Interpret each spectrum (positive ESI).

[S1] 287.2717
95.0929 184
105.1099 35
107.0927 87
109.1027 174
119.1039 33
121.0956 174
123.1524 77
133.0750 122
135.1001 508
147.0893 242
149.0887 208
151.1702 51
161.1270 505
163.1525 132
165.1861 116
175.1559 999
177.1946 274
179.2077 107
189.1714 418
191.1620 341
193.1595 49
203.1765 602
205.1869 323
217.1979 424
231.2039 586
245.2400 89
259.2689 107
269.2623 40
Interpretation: Ion formula C21H35+; adduct and structure open. A better scan would help confirm this. Some main peaks are unassigned, so the spectrum may be mixed. It comes off at 29.5 min.

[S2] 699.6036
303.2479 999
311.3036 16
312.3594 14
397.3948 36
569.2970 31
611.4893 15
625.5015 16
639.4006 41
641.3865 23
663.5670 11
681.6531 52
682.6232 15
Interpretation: Ion formula C47H80NaO2+; adduct and structure open. A better scan would help confirm this. It comes off at 29.3 min.

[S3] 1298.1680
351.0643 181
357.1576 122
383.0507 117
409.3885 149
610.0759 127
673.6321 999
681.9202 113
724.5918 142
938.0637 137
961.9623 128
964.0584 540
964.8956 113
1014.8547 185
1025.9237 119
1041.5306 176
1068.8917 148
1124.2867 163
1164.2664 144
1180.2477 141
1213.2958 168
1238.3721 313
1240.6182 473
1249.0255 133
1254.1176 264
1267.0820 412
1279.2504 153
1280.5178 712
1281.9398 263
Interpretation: Tentative composition C90H153O4+. Another ion of the same compound would help confirm this. It comes off at 29.6 min.

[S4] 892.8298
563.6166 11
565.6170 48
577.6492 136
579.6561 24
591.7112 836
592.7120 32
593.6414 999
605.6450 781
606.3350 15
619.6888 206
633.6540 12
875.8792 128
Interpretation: Tentative composition C56H110NO6+. It comes off at 29.1 min.

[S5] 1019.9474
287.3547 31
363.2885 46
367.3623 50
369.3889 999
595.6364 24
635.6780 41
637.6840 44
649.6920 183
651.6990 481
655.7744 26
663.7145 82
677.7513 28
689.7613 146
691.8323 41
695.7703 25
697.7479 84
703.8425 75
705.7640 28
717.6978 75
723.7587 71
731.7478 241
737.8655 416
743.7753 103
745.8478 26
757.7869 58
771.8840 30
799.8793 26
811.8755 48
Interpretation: Tentative composition C72H123O2+. A better scan would help confirm this. Some main peaks are unassigned, so the spectrum may be mixed. It comes off at 29.4 min.

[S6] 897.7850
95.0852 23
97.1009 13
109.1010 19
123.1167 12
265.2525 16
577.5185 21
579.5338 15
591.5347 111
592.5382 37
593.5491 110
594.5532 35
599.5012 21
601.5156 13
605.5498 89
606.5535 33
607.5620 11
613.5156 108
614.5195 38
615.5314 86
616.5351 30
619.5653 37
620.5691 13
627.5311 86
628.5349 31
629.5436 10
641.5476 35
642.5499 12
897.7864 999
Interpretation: Assigned ions: 613.5156 C38H70NaO4+, 605.5498 C39H73O4+, 591.5347 C38H71O4+. Likely formula C56H106O6 ([M+Na]+, ion C56H106NaO6+). Likely class: Glycerolipids. It comes off at 29.3 min.

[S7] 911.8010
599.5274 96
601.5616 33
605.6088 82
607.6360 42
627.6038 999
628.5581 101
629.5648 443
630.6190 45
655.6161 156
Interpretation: Likely formula C57H108O6 ([M+Na]+, ion C57H108NaO6+). Likely class: Glycerolipids. A better scan would help confirm this. It comes off at 29.6 min.

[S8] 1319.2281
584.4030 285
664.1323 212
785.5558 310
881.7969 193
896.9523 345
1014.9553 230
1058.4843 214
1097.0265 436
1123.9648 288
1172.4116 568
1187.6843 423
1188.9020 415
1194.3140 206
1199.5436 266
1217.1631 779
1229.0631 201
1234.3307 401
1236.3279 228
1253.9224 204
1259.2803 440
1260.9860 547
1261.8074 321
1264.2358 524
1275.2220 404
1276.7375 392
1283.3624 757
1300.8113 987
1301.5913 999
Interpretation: Tentative composition C90H160NO4+. Another ion of the same compound would help confirm this. It comes off at 29.6 min.

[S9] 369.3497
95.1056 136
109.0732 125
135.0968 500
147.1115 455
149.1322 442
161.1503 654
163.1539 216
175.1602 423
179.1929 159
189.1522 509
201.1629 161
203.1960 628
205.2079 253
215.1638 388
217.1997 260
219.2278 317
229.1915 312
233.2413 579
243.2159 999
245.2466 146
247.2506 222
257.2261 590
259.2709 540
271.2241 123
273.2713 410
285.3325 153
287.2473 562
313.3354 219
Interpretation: Tentative composition C27H45+. A better scan would help confirm this. Some main peaks are unassigned, so the spectrum may be mixed. It comes off at 29.5 min.

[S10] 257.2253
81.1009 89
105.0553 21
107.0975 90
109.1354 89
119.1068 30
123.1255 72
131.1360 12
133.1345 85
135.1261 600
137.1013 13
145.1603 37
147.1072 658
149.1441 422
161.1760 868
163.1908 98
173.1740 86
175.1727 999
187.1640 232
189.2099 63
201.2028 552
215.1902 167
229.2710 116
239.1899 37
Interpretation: Ion formula C19H29+; adduct and structure open. A better scan would help confirm this. Some main peaks are unassigned, so the spectrum may be mixed. It comes off at 29.5 min.

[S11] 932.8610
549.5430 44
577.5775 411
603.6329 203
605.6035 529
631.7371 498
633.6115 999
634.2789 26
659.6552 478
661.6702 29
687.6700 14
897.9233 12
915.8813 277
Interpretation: Tentative composition C59H114NO6+. A better scan would help confirm this. It comes off at 29.5 min.

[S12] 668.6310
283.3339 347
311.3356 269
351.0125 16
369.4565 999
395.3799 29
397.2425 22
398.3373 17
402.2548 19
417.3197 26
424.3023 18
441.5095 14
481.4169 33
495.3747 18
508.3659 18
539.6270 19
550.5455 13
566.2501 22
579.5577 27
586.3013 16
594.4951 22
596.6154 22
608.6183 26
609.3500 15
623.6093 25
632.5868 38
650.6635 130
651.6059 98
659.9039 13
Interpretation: Tentative composition C45H82NO2+. A better scan would help confirm this. It comes off at 29.5 min.

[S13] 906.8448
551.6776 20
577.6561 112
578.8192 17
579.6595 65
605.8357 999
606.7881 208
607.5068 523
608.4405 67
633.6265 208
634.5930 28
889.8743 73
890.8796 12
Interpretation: Tentative composition C57H112NO6+. It comes off at 29.6 min.

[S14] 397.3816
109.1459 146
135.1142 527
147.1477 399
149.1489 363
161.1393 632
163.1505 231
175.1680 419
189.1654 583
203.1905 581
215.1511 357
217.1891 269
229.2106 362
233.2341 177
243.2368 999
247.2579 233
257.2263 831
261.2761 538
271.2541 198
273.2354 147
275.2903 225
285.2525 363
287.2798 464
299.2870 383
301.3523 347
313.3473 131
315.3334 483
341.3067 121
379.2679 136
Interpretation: Tentative composition C29H49+. A better scan would help confirm this. Some main peaks are unassigned, so the spectrum may be mixed. It comes off at 29.2 min.

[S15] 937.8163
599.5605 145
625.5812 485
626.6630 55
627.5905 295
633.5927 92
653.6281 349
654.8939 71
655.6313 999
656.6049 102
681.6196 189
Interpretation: Ion formula C59H110NaO6+; adduct and structure open. A better scan would help confirm this. It comes off at 29.6 min.

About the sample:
Instrument: LTQ Velos ETD
Method: LC-MS/MS lipidomics, positive mode
Run type: pooled QC
Dataset: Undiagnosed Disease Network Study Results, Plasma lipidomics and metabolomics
